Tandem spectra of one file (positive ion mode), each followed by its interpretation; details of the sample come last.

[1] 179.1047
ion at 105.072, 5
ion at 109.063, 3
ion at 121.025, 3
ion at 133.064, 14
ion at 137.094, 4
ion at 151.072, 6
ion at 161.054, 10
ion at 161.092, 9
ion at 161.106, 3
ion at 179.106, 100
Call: Neutral losses: C2H2O to 137.094, C2H6O to 133.064. Likely formula C9H16O2 ([M+Na]+, ion C9H16NaO2+). Another ion of the same compound would help confirm this. tR 13.8 min.

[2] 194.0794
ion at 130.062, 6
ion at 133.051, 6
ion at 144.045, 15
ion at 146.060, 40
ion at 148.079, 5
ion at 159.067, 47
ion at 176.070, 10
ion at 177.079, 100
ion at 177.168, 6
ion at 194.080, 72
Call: Likely formula C10H11NO3 ([M+H]+, ion C10H12NO3+). tR 13.8 min.

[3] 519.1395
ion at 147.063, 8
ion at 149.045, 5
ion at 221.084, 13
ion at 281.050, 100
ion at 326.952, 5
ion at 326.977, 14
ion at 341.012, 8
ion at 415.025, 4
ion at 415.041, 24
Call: Reads as siloxane background ion. tR 13.8 min.

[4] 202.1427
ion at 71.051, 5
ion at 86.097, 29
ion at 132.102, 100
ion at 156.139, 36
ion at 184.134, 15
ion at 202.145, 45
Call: Neutral losses: H2O to 184.134, CH2O2 to 156.139. Likely formula C10H19NO3 ([M+H]+, ion C10H20NO3+). Class: Carboxylic acids and derivatives. tR 13.9 min.
Ranked candidates for C10H19NO3 [M+H]+: 0.06 3-methyl-2-(2-methylpropanoylamino)pentanoic acid, CCC(C)C(NC(=O)C(C)C)C(=O)O | 0.04 C4:0 N-Acyl Leucine, CCCC(=O)NC(CC(C)C)C(=O)O | 0.90 none of these

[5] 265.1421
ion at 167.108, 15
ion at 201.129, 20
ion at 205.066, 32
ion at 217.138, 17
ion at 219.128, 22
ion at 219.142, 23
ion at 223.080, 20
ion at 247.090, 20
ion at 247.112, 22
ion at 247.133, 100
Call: Neutral losses: H2O to 247.133. Ion formula probably C15H21O4+. tR 13.9 min.

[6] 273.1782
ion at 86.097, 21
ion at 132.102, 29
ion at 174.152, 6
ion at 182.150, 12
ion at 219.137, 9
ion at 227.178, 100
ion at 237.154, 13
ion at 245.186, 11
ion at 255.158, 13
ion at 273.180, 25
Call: Neutral losses: CO to 245.186. Ion formula probably C13H25N2O4+. A better scan would help confirm this. tR 14.0 min.

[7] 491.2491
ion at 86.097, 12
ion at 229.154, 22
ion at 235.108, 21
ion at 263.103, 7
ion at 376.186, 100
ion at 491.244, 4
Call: Likely formula C24H34N4O7 ([M+H]+, ion C24H35N4O7+). tR 14.0 min.
Ranked candidates for C24H34N4O7 [M+H]+: 0.07 CC(C)CC(NC(=O)C(Cc1ccccc1)NC(=O)C(N)CC(=O)O)C(=O)N1CCCC1C(=O)O (in silico) | 0.06 CCC(C)C(NC(=O)C(Cc1ccccc1)NC(=O)C(N)CC(=O)O)C(=O)N1CCCC1C(=O)O (in silico) | 0.87 none of these

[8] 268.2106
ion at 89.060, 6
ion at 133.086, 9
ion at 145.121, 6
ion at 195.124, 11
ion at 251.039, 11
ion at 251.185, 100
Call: Neutral losses: NH3 to 251.185. Ion formula probably C12H30NO5+. Another ion of the same compound would help confirm this. tR 14.1 min.

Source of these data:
Organism or sample type: Aspergillus sydowii
MS platform: TripleTOF 5600
This injection: material: culture supernatant; strain: EXF-12860; treatment: 5.13 M NaCl; method: TripleTOF 5600+ positive, Phenyl-Hexyl nanoLC; time: 4 days
Project: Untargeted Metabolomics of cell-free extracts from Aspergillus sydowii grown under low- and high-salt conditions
